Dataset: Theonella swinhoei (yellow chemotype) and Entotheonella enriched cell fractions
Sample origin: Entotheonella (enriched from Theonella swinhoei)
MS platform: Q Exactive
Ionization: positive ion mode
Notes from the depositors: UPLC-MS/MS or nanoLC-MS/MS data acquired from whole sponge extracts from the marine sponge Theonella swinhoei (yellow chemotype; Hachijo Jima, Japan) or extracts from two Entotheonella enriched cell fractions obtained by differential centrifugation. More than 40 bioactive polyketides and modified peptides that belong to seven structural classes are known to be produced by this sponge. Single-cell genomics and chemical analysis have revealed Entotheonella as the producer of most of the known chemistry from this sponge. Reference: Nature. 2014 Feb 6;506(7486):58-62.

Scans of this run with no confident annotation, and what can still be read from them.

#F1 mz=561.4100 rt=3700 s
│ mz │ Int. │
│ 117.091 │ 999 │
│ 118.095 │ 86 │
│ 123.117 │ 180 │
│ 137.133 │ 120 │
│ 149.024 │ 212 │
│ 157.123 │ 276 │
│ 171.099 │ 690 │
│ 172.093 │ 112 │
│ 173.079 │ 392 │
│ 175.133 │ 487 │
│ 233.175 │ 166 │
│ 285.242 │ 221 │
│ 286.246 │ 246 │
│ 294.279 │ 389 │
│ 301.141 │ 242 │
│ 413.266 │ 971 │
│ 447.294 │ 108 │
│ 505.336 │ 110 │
Small ions: 137.133 C10H17+, 123.117 C9H15+, 117.091 C6H13O2+. Formula: undetermined. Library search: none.

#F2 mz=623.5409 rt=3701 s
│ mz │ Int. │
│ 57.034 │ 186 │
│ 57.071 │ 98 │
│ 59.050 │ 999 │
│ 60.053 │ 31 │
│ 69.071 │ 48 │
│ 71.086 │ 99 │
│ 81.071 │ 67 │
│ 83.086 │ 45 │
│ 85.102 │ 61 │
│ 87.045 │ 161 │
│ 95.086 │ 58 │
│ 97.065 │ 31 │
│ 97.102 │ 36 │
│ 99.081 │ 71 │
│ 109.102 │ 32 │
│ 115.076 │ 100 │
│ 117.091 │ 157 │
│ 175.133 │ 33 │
Small ions: 117.091 C6H13O2+, 115.076 C6H11O2+, 99.081 C6H11O+, 95.086 C7H11+, 87.045 C4H7O2+, 85.102 C6H13+, 81.071 C6H9+, 71.086 C5H11+, 59.050 C3H7O+. Formula: undetermined. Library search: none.

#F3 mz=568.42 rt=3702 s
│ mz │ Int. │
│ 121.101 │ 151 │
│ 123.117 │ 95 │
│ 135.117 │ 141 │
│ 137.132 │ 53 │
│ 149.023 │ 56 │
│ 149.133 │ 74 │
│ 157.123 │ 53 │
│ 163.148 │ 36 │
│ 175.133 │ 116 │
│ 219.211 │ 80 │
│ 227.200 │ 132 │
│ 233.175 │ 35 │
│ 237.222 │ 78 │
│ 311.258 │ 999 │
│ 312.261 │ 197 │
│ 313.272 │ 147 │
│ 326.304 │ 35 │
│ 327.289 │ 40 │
Small ions: 157.123 C9H17O2+, 149.133 C11H17+, 135.117 C10H15+, 123.117 C9H15+, 121.101 C9H13+. Formula: undetermined. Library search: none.

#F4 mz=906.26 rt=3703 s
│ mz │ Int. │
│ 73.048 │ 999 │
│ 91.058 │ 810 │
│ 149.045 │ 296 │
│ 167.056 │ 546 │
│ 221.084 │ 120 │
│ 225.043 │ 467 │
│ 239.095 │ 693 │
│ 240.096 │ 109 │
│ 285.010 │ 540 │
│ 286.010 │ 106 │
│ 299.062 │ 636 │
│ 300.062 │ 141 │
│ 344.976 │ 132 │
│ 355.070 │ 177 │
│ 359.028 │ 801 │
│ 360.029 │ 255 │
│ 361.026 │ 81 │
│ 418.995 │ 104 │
Likely siloxane background ion.

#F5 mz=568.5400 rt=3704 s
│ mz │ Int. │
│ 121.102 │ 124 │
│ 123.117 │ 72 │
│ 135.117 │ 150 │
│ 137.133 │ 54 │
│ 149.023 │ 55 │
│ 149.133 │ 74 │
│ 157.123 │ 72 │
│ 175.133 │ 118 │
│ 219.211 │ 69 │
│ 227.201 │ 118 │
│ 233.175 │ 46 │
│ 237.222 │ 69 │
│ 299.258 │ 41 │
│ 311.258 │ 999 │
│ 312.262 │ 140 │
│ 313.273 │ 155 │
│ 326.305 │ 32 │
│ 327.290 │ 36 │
Small ions: 157.123 C9H17O2+, 149.133 C11H17+, 137.133 C10H17+, 135.117 C10H15+, 123.117 C9H15+, 121.102 C9H13+. Formula: undetermined. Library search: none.

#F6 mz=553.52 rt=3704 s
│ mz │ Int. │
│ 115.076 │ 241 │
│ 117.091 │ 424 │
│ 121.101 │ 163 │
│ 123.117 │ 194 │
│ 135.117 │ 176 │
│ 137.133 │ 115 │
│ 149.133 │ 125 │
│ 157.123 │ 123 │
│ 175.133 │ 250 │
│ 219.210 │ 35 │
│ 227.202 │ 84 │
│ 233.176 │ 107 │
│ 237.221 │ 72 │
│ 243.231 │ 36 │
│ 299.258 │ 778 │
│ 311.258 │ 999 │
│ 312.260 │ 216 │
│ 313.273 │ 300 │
Small ions: 157.123 C9H17O2+, 149.133 C11H17+, 137.133 C10H17+, 135.117 C10H15+, 123.117 C9H15+, 121.101 C9H13+, 117.091 C6H13O2+, 115.076 C6H11O2+. Formula: undetermined. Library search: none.

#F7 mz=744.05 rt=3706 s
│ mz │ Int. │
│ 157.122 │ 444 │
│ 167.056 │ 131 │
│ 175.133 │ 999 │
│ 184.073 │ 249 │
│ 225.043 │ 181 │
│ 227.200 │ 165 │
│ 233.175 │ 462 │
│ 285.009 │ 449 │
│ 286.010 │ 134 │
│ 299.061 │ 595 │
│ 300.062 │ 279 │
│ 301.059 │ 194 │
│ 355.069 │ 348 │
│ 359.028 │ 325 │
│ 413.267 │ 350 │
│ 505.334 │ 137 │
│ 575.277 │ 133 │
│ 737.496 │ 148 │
Likely siloxane background ion.

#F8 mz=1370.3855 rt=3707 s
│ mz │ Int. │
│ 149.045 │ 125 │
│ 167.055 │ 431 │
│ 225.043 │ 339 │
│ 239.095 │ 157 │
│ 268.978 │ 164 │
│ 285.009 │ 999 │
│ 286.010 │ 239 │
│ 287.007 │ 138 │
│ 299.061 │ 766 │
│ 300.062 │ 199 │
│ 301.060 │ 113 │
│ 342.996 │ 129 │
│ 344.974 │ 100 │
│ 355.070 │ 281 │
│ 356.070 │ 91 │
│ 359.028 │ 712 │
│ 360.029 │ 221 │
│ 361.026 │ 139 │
Likely siloxane background ion.

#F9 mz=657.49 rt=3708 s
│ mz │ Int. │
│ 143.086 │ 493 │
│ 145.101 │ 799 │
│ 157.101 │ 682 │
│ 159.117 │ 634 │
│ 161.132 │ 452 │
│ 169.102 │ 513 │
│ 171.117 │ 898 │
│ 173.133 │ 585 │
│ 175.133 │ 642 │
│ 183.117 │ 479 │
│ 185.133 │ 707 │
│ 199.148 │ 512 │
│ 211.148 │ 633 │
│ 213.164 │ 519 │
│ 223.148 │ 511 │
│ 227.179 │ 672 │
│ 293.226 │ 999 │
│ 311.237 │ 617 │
Small ions: 173.133 C13H17+, 169.102 C13H13+, 159.117 C12H15+, 157.101 C12H13+, 145.101 C11H13+, 143.086 C11H11+. Formula: undetermined. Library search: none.

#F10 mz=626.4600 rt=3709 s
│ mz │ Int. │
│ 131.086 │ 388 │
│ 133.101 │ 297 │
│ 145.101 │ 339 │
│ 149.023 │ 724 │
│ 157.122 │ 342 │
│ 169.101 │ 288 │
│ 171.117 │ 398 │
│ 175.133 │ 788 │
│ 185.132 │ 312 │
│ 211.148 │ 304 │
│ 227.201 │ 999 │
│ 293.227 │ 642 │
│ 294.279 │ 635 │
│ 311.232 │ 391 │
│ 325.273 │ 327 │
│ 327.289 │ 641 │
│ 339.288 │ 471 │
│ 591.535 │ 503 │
Small ions: 171.117 C13H15+, 169.101 C13H13+, 131.086 C10H11+. Formula: undetermined. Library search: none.

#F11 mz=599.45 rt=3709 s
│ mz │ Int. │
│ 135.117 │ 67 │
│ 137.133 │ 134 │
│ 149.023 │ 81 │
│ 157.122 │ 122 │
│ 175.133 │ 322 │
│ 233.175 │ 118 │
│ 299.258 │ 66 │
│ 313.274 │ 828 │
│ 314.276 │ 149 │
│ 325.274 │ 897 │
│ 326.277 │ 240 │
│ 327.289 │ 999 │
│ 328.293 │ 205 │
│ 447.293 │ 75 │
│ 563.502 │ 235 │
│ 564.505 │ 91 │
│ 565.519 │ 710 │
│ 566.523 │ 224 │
Small ions: 137.133 C10H17+, 135.117 C10H15+. Formula: undetermined. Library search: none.

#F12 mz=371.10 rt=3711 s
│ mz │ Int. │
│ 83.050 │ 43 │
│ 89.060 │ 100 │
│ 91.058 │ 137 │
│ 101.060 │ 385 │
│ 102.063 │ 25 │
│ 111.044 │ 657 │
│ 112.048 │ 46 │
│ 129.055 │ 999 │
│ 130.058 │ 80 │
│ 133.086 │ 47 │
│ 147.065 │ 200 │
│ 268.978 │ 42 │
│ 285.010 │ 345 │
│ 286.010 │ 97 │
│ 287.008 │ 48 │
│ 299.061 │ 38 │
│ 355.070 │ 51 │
Small ions: 129.055 C6H9O3+, 111.044 C6H7O2+, 101.060 C5H9O2+, 89.060 C4H9O2+. Formula: undetermined. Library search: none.

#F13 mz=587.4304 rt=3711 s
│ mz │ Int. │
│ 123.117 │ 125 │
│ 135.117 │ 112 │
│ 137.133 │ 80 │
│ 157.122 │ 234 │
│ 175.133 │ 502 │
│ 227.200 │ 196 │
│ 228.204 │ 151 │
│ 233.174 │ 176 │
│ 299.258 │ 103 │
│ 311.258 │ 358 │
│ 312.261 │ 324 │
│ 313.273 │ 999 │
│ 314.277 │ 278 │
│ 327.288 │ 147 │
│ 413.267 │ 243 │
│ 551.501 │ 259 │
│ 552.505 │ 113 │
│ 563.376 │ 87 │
Small ions: 137.133 C10H17+, 135.117 C10H15+, 123.117 C9H15+. Formula: undetermined. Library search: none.

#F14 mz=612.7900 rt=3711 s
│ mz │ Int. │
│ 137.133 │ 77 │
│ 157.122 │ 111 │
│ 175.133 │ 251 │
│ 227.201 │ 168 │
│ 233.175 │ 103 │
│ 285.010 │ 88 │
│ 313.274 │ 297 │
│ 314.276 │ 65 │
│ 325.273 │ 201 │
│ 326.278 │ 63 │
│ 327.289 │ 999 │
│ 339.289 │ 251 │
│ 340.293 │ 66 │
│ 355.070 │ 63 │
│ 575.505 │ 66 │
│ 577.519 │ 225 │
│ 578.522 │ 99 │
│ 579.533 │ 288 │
Small ions: 137.133 C10H17+. Formula: undetermined. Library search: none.

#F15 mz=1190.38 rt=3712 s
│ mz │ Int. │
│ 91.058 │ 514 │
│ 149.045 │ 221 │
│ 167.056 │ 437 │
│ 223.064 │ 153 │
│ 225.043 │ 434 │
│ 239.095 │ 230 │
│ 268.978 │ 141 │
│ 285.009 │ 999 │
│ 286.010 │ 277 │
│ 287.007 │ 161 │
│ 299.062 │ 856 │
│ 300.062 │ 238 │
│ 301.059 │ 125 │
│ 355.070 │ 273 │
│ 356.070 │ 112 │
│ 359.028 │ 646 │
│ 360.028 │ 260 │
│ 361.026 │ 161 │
Likely siloxane background ion.
